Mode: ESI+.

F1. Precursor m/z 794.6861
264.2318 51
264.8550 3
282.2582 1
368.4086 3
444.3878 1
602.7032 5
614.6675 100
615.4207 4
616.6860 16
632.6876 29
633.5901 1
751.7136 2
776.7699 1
Composition C48H92NO7+; not identified further. This scan alone may not settle the call. Retention time: 64.2 min.

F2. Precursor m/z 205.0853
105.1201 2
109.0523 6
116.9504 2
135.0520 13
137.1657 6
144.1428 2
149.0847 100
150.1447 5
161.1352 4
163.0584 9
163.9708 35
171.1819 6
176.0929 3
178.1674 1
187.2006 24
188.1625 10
Tentative composition C12H13O3+. This scan alone may not settle the call. Some main peaks are unassigned, so the spectrum may be mixed. Retention time: 62.9 min.

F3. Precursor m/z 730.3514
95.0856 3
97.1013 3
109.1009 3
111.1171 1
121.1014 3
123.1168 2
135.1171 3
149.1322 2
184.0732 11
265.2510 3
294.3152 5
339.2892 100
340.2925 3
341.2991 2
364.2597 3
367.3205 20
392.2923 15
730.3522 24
Tentative formulas, best first: C49H48NO5+ (score 0.09, explains 93%). Retention time: 63.0 min.

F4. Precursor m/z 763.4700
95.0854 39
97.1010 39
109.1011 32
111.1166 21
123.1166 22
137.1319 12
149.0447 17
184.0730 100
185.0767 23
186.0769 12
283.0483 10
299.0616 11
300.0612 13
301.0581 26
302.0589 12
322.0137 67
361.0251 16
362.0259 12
Small ions: 137.1319 C10H17+, 123.1166 C9H15+, 111.1166 C8H15+, 109.1011 C8H13+, 97.1010 C7H13+, 95.0854 C7H11+. Retention time: 64.1 min.

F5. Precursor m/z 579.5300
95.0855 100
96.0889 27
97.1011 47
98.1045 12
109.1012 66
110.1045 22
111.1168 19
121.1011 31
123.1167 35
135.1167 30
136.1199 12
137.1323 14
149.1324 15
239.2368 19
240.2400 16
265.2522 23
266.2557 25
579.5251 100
Small ions: 149.1324 C11H17+, 137.1323 C10H17+, 135.1167 C10H15+, 123.1167 C9H15+, 121.1011 C9H13+, 111.1168 C8H15+, 109.1012 C8H13+, 97.1011 C7H13+, 95.0855 C7H11+. Retention time: 62.2 min.

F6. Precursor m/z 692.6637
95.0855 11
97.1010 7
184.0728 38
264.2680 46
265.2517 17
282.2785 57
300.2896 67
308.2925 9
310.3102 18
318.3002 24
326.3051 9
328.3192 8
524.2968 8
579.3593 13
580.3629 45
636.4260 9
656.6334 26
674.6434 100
Reads as inorganic or metal-containing ion. This scan alone may not settle the call. (p = 0.78). Retention time: 63.5 min.

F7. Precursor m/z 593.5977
264.2683 1
265.2715 3
266.2750 2
282.2787 1
309.3264 28 C20H41N2+
310.3101 100 C20H40NO+
327.3367 49 C20H43N2O+
593.5952 4 precursor
[M+H]+ of C38H76N2O2; probably CCCCCCCCCCCCCCCCCC(=O)NCCNC(=O)CCCCCCCCCCCCCCCCC or a near isomer. Class: Fatty Acyls. (p = 0.75). Retention time: 63.5 min.
Ranked candidates for C38H76N2O2 [M+H]+: CCCCCCCCCCCCCCCCCC(=O)NCCNC(=O)CCCCCCCCCCCCCCCCC 75%; not listed 25%

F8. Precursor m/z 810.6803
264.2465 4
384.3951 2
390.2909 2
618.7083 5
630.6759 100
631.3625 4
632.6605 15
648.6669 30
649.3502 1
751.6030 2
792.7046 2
Composition C48H92NO8+; not identified further. This scan alone may not settle the call. Retention time: 63.5 min.

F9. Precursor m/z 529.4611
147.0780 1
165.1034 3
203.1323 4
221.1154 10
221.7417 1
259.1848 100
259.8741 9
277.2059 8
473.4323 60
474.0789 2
Composition C35H61O3+; not identified further. This scan alone may not settle the call. Some main peaks are unassigned, so the spectrum may be mixed. Retention time: 63.9 min.

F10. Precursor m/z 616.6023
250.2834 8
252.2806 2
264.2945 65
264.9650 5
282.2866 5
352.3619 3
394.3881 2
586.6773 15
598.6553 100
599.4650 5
Composition C41H78NO2+; not identified further. This scan alone may not settle the call. Some main peaks are unassigned, so the spectrum may be mixed. Retention time: 63.5 min.

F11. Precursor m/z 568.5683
267.3157 2
268.3107 2
282.3297 5
284.3350 3
300.3131 20
301.0302 1
312.3243 100 C20H42NO+
312.9713 7
328.3341 1
550.6309 10
Tentative composition C36H74NO3+. This scan alone may not settle the call. (p = 0.68). Retention time: 63.7 min.

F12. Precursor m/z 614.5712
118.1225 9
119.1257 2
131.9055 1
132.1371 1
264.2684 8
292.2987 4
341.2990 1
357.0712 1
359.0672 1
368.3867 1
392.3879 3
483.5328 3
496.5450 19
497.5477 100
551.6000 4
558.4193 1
Tentative composition C37H76NO5+. This spectrum alone may not be enough to confirm it. Retention time: 64.0 min.

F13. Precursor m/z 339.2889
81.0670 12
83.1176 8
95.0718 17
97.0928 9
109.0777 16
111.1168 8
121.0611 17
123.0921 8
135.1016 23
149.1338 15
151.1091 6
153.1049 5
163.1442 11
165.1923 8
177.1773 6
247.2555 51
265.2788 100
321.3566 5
Composition C21H39O3+; not identified further. This scan alone may not settle the call. Some main peaks are unassigned, so the spectrum may be mixed. Retention time: 64.0 min.

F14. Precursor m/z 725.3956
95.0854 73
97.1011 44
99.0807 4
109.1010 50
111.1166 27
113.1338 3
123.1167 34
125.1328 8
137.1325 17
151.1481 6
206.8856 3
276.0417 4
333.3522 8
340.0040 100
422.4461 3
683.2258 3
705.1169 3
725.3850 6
Small ions: 151.1481 C11H19+, 137.1325 C10H17+, 125.1328 C9H17+, 123.1167 C9H15+, 111.1166 C8H15+, 109.1010 C8H13+, 97.1011 C7H13+, 95.0854 C7H11+. Retention time: 63.0 min.

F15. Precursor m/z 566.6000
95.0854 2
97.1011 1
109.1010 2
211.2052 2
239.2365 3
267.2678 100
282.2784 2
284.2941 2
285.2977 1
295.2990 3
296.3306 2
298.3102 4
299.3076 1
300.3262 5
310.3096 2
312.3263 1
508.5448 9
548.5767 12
Tentative formulas, best first: C36H76N3O+ (score 0.10, explains 86%). Retention time: 63.9 min.

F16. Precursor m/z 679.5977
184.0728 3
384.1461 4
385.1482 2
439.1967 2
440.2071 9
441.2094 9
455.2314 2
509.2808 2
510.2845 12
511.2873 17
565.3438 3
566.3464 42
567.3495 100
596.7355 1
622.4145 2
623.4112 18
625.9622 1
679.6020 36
Tentative composition C41H79N2O5+. This ion alone may not settle the call. Some main peaks are unassigned, so the spectrum may be mixed. Retention time: 62.4 min.

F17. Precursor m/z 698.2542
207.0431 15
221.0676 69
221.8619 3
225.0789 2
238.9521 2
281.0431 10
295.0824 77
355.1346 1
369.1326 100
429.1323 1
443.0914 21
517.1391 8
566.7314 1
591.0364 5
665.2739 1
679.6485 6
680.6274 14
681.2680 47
Reads as siloxane background ion. This scan alone may not settle the call. (p = 0.93). Retention time: 64.3 min.

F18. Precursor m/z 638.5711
95.0857 11 C7H11+
97.1009 7 C7H13+
109.1009 8 C8H13+
121.1006 6 C9H13+
135.1164 9 C10H15+
256.2621 6 C16H34NO+
264.2682 16 C18H34N+
265.2516 16 C18H33O+
266.2831 20 C18H36N+
282.2791 22 C18H36NO+
284.2948 27 C18H38NO+
300.2888 19 C18H38NO2+
310.3094 6 C20H40NO+
311.2901 6
339.2888 69 C21H39O3+
602.5826 11
603.5327 8 C39H71O4+
620.5922 100
Composition C39H76NO5+; not identified further. Class: Glycerolipids. (p = 0.99). Retention time: 62.2 min.

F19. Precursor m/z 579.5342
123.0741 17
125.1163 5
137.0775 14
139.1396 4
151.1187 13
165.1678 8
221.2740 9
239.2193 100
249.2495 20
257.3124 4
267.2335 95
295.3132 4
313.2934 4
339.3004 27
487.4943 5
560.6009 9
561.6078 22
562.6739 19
Composition C37H71O4+; not identified further. This scan alone may not settle the call. Retention time: 64.0 min.

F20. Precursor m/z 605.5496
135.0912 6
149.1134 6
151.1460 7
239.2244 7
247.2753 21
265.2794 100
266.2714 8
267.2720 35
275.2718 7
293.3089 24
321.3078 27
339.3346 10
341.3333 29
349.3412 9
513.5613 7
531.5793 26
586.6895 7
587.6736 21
Composition C39H73O4+; not identified further. This scan alone may not settle the call. Retention time: 64.1 min.

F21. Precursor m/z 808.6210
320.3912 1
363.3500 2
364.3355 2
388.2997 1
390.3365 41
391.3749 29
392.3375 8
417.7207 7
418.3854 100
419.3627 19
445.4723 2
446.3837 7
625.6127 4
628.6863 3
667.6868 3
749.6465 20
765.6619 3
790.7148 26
Composition C47H87NO7P+; not identified further. This scan alone may not settle the call. Retention time: 62.8 min.

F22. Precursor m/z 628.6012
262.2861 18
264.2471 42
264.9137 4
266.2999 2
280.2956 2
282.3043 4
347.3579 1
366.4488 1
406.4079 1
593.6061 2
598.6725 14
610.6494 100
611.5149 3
Composition C42H78NO2+; not identified further. This scan alone may not settle the call. Some main peaks are unassigned, so the spectrum may be mixed. Retention time: 62.9 min.

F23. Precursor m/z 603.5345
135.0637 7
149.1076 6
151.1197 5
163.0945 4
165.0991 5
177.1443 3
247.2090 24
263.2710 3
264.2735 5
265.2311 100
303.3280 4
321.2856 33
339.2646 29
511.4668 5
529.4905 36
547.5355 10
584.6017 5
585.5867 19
Composition C39H71O4+; not identified further. This scan alone may not settle the call. Some main peaks are unassigned, so the spectrum may be mixed. Retention time: 62.2 min.

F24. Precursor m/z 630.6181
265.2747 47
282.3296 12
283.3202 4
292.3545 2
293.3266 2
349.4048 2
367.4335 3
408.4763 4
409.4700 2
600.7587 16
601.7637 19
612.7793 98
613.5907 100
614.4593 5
Tentative composition C42H80NO2+. Retention time: 64.3 min.

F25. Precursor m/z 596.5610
97.1010 21 C7H13+
111.1170 11 C8H15+
268.2733 9
268.2983 11 C18H38N+
272.2942 41 C17H38NO+
284.2943 23 C18H38NO+
296.3297 22 C20H42N+
300.3255 79 C19H42NO+
312.3263 19 C20H42NO+
324.3610 27 C22H46N+
328.3570 100 C21H46NO+
340.3558 8 C22H46NO+
356.3883 93 C23H50NO+
494.5265 9
508.5443 10 C34H70NO+
522.5597 22 C35H72NO+
578.5723 26
578.6430 13
Tentative composition C37H74NO4+. (p = 0.77). Retention time: 64.1 min.

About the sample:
Species: Homo sapiens
Acquired on: LTQ Orbitrap Velos
Preparation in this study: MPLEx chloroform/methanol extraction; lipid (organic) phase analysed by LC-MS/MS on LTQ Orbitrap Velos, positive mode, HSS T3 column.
Sample: material: primary human airway epithelial cells; extract: MPLEx chloroform/methanol, organic phase; treatment: icMERS-CoV infection; method: lipidomics, positive mode, LTQ Orbitrap Velos, HSS T3 column; time: 0 h
Study: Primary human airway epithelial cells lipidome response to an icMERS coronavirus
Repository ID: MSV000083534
